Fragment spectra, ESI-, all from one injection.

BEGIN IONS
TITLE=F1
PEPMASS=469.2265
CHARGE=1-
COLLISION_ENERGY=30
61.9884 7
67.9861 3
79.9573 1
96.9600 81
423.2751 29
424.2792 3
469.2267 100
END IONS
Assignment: Ion C24H37O7S-, likely [M-H]- of C24H38O7S; structure open. Class: Steroids and steroid derivatives. A better scan would help confirm this. tR 666 s.
Peaks: 96.9600 = HO4S-; 469.2267 = C24H37O7S- (precursor)

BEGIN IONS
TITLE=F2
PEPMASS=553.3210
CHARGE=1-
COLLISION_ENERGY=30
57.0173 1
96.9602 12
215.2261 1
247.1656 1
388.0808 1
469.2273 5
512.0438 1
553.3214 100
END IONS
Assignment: Tentative composition C30H49O7S-. A better scan would help confirm this. tR 661 s.
Peaks: 96.9602 = HO4S-; 469.2273 = C24H37O7S-; 553.3214 = C30H49O7S- (precursor)
Candidates for C30H50O7S [M-H]-, with the chance of each: CC(CO)C1CCC2(C(=O)O)CCC3(C)C(CCC4C5(C)CCC(OS(=O)(=O)O)C(C)(C)C5CCC43C)C12, p=20%; CC(COS(=O)(=O)O)C1CCC2(C(=O)O)CCC3(C)C(CCC4C5(C)CCC(O)C(C)(C)C5CCC43C)C12, p=7%; none of these, p=73%

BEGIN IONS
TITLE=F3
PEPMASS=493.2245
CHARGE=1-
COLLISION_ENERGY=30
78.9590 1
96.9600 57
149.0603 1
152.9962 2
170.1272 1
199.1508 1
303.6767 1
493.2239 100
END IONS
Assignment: Tentatively Ursodeoxycholic acid 3-sulfate, CC(CCC(=O)O)C1CCC2C3C(O)CC4CC(OS(=O)(=O)O)CCC4(C)C3CCC12C or a related isomer (C24H40O7S, [M+Na-2H]-). Class: Steroids and steroid derivatives. This ion alone may not settle the call. tR 670 s.
Peaks: 96.9600 = HO4S-; 493.2239 = C24H38NaO7S- (precursor)

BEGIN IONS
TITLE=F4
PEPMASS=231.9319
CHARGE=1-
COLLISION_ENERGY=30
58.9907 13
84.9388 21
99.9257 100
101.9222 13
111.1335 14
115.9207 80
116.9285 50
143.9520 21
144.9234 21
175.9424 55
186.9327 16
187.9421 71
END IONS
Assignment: Reads as inorganic or metal-containing ion. tR 667 s.

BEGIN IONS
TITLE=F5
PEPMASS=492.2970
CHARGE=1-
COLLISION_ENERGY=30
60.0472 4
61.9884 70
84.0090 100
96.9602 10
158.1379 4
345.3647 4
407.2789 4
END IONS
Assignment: Ranked ion formulas (unconfirmed): C27H42NO7-, score 0.90. If C27H42NO7-: fragment formulas: 407.2789 C24H39O5-, 84.0090 C3H2NO2-. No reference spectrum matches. tR 667 s.

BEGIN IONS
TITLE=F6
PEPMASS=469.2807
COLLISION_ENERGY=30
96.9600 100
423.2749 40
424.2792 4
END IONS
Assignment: Tentative composition C25H41O8-. The spectrum may be mixed. tR 664 s.

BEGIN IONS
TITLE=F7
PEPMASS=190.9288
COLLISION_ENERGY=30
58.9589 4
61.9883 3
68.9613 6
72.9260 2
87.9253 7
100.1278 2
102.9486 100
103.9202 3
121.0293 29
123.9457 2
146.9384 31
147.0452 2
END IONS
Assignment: Reads as inorganic or metal-containing ion. tR 665 s.

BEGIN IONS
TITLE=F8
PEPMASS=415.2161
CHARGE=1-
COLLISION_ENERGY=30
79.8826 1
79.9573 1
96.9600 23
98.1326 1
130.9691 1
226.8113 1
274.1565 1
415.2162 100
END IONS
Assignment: Ranked ion formulas (unconfirmed): C21H35O6S-, score 0.19. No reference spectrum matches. tR 655 s.

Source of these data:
MS platform: Thermo Scientific Q Exactive Plus
Repository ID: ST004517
